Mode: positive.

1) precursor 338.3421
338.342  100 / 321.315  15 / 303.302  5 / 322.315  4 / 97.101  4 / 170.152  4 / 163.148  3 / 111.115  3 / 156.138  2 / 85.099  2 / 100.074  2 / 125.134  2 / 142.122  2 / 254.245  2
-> A weak lead: FA 22:1 amide, C22H43NO, [M+H]+. RT 11.4 min.
Assigned peaks: 97.101 C7H13+; 142.122 C8H16NO+; 156.138 C9H18NO+; 163.148 C12H19+; 170.152 C10H20NO+; 254.245 C16H32NO+; 303.302 C22H39+; 321.315 C22H41O+; 338.342 C22H44NO+ precursor

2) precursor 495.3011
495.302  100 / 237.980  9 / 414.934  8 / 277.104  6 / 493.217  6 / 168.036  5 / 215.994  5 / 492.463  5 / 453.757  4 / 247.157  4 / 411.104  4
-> Ion formula C29H45NaO3P+; adduct and structure open. This ion alone may not settle the call. RT 11.6 min.

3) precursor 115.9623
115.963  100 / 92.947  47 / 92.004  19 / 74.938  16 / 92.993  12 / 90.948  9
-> Likely inorganic or metal-containing ion. A better scan would help confirm this. RT 11.9 min.

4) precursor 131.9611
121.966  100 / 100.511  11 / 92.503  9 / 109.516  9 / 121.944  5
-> Likely inorganic or metal-containing ion. A better scan would help confirm this. RT 12.2 min.

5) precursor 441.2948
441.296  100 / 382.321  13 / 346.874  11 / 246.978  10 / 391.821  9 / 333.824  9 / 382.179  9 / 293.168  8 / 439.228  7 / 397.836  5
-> Ion formula C26H42NaO4+; adduct and structure open. This ion alone may not settle the call. RT 12.3 min.

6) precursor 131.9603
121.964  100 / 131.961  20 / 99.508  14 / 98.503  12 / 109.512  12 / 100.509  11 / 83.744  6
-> Likely inorganic or metal-containing ion. A better scan would help confirm this. RT 12.3 min.

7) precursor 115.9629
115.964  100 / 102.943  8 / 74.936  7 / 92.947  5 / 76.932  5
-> Likely inorganic or metal-containing ion. A better scan would help confirm this. RT 12.4 min.

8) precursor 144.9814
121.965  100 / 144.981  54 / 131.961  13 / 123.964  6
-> Likely inorganic or metal-containing ion. RT 12.5 min.

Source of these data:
Organism: Citrus medica
Acquired on: maXis 4G
Strain: Citron
Extract: ethanol
Material: leaf
Dataset: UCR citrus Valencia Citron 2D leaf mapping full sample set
